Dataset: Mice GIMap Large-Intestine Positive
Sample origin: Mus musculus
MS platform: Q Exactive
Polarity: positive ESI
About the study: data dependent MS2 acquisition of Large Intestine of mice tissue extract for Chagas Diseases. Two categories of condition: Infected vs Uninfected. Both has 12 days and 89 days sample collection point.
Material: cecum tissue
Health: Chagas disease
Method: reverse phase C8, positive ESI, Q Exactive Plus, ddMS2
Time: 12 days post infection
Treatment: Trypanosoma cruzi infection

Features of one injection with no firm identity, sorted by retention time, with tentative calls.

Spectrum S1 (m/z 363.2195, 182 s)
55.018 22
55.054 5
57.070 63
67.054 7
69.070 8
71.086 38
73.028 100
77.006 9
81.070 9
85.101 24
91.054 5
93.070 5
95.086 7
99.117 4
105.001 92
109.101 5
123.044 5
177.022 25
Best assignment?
Best ion formula, uncertain: C18H35O5S+. This scan alone may not settle the call. Estimated probability 0.77.
Fragment ions: 55.018 C3H3O+; 55.054 C4H7+; 57.070 C4H9+; 67.054 C5H7+; 69.070 C5H9+; 71.086 C5H11+; 73.028 C3H5O2+; 77.006 C2H5OS+; 81.070 C6H9+; 85.101 C6H13+; 91.054 C7H7+; 93.070 C7H9+; 95.086 C7H11+; 99.117 C7H15+; 105.001 C3H5O2S+; 109.101 C8H13+; 123.044 C7H7O2+; 177.022 C6H9O4S+
Possible structures for C18H34O5S [M+H]+ (probability): CCCCCCCCCCCCOC(=O)CCS(=O)CCC(=O)O (in silico): 0.12; not listed: 0.88

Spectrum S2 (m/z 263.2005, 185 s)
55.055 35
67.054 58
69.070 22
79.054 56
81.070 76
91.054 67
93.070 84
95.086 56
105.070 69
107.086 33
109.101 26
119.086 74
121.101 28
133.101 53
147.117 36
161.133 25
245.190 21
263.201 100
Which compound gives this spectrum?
Tentatively the lipid FA 17:3;O (C17H28O3, [M+H-H2O]+). Estimated probability 0.69.
Fragment ions: 55.055 C4H7+; 67.054 C5H7+; 69.070 C5H9+; 79.054 C6H7+; 81.070 C6H9+; 91.054 C7H7+; 93.070 C7H9+; 95.086 C7H11+; 105.070 C8H9+; 107.086 C8H11+; 109.101 C8H13+; 119.086 C9H11+; 121.101 C9H13+; 133.101 C10H13+; 147.117 C11H15+; 161.133 C12H17+; 245.190 C17H25O+; 263.201 C17H27O2+ precursor

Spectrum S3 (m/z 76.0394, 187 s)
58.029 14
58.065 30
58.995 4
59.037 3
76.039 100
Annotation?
C2H6NO2+; most likely C2H5NO2 as [M+H]+. No structure assigned.

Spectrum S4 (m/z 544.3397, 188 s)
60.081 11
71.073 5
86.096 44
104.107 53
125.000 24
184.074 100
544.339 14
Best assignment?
Tentatively the lipid LPC 20:4 (C28H50NO7P, [M+H]+). Estimated probability 0.62.
Fragment ions: 60.081 C3H10N+; 86.096 C5H12N+; 104.107 C5H14NO+; 125.000 C2H6O4P+; 184.074 C5H15NO4P+; 544.339 C28H51NO7P+ precursor

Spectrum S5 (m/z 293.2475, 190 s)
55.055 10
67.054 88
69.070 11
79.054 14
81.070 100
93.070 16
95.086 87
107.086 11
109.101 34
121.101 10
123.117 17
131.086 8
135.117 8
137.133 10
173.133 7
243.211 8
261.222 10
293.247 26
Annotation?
Tentatively the lipid FA 18:3 methyl ester (C19H32O2, [M+H]+). Estimated probability 0.59.
Fragment ions: 55.055 C4H7+; 67.054 C5H7+; 69.070 C5H9+; 79.054 C6H7+; 81.070 C6H9+; 93.070 C7H9+; 95.086 C7H11+; 107.086 C8H11+; 109.101 C8H13+; 121.101 C9H13+; 123.117 C9H15+; 131.086 C10H11+; 135.117 C10H15+; 137.133 C10H17+; 243.211 C18H27+; 261.222 C18H29O+; 293.247 C19H33O2+ precursor

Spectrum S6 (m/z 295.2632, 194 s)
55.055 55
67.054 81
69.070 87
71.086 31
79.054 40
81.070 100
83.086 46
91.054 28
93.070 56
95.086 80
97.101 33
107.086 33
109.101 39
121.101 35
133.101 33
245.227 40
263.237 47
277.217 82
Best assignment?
Tentatively the lipid FA 18:1;O methyl ester (C19H36O3, [M+H-H2O]+). Estimated probability 0.65.
Fragment ions: 55.055 C4H7+; 67.054 C5H7+; 69.070 C5H9+; 71.086 C5H11+; 79.054 C6H7+; 81.070 C6H9+; 83.086 C6H11+; 91.054 C7H7+; 93.070 C7H9+; 95.086 C7H11+; 97.101 C7H13+; 107.086 C8H11+; 109.101 C8H13+; 121.101 C9H13+; 133.101 C10H13+; 245.227 C18H29+; 263.237 C18H31O+

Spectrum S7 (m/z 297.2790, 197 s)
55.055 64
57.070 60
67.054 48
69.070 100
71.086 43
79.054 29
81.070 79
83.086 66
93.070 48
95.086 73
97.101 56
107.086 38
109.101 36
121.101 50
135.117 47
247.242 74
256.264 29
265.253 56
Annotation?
Tentatively the lipid FA 18:1 methyl ester (C19H36O2, [M+H]+). Estimated probability 0.65.
Fragment ions: 55.055 C4H7+; 57.070 C4H9+; 67.054 C5H7+; 69.070 C5H9+; 71.086 C5H11+; 79.054 C6H7+; 81.070 C6H9+; 83.086 C6H11+; 93.070 C7H9+; 95.086 C7H11+; 97.101 C7H13+; 107.086 C8H11+; 109.101 C8H13+; 121.101 C9H13+; 135.117 C10H15+; 247.242 C18H31+; 265.253 C18H33O+

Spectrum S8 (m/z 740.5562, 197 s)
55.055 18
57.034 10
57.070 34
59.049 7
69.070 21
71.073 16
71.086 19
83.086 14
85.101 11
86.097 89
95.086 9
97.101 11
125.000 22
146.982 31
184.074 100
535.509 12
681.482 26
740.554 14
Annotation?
Best ion formula, uncertain: C40H80NNaO7P+. Class: Glycerophospholipids. Estimated probability 0.71.
Fragment ions: 55.055 C4H7+; 57.034 C3H5O+; 57.070 C4H9+; 59.049 C3H7O+; 69.070 C5H9+; 71.086 C5H11+; 83.086 C6H11+; 85.101 C6H13+; 86.097 C5H12N+; 95.086 C7H11+; 97.101 C7H13+; 146.982 C2H5NaO4P+; 681.482 C37H71NaO7P+; 740.554 C40H80NNaO7P+ precursor

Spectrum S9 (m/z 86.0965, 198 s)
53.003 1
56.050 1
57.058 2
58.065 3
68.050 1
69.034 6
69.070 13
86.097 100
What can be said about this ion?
C5H12N+; most likely C5H11N as [M+H]+. No structure assigned. Estimated probability 0.80.
Fragment ions: 56.050 C3H6N+; 58.065 C3H8N+; 69.070 C5H9+; 86.097 C5H12N+ precursor
Possible structures for C5H11N [M+H]+ (probability): pentan-2-imine, CCCC(C)=N: 0.06; Piperidine, C1CCNCC1: 0.06; not listed: 0.88

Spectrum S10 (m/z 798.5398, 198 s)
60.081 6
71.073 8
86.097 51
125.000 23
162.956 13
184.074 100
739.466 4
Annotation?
Best ion formula, uncertain: C45H78NNaO7P+. Another ion of the same compound would help confirm this. Estimated probability 0.86.
Fragment ions: 60.081 C3H10N+; 86.097 C5H12N+; 739.466 C42H69NaO7P+

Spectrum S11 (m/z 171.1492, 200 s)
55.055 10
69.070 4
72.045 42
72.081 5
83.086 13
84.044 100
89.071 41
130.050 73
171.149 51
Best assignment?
C9H19N2O+; most likely C9H18N2O as [M+H]+. No structure assigned. Estimated probability 0.80.
Fragment ions: 55.055 C4H7+; 69.070 C5H9+; 72.045 C3H6NO+; 72.081 C4H10N+; 83.086 C6H11+; 84.044 C4H6NO+; 89.071 C3H9N2O+; 171.149 C9H19N2O+ precursor

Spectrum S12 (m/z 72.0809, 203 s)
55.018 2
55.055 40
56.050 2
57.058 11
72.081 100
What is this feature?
Ion formula C4H10N+; adduct and structure open. Estimated probability 1.00.
Fragment ions: 55.055 C4H7+; 56.050 C3H6N+; 72.081 C4H10N+ precursor

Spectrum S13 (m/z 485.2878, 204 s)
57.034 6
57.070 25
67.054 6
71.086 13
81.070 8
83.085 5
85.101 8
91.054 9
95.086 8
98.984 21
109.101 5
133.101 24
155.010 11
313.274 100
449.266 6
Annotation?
Tentatively the lipid LPG 16:0 (C22H45O9P, [M+H]+). Estimated probability 0.65.
Fragment ions: 57.034 C3H5O+; 57.070 C4H9+; 67.054 C5H7+; 71.086 C5H11+; 81.070 C6H9+; 83.085 C6H11+; 85.101 C6H13+; 91.054 C7H7+; 95.086 C7H11+; 98.984 H4O4P+; 109.101 C8H13+; 133.101 C10H13+; 155.010 C3H8O5P+; 313.274 C19H37O3+; 449.266 C22H42O7P+

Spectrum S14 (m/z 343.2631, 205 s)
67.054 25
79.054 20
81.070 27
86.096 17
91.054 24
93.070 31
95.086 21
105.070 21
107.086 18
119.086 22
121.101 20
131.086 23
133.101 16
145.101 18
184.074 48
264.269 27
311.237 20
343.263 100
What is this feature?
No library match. No confident formula. Precursor loses CH4O to 311.237. By mass alone: 145.101 C11H13+, 133.101 C10H13+, 131.086 C10H11+, 121.101 C9H13+, 119.086 C9H11+, 107.086 C8H11+, 105.070 C8H9+, 95.086 C7H11+, 93.070 C7H9+, 91.054 C7H7+, 86.096 C5H12N+, 81.070 C6H9+, 79.054 C6H7+, 67.054 C5H7+. Possible markers: 91.054 (benzyl or tropylium).

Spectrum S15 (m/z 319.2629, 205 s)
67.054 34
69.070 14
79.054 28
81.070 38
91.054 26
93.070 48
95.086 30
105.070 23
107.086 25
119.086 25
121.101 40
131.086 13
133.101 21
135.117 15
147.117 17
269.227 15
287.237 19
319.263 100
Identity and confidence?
Tentatively the lipid FA 20:3;O methyl ester (C21H36O3, [M+H-H2O]+). Estimated probability 0.74.
Fragment ions: 67.054 C5H7+; 69.070 C5H9+; 79.054 C6H7+; 81.070 C6H9+; 91.054 C7H7+; 93.070 C7H9+; 95.086 C7H11+; 105.070 C8H9+; 107.086 C8H11+; 119.086 C9H11+; 121.101 C9H13+; 131.086 C10H11+; 133.101 C10H13+; 135.117 C10H15+; 147.117 C11H15+; 269.227 C20H29+; 287.237 C20H31O+; 319.263 C21H35O2+ precursor
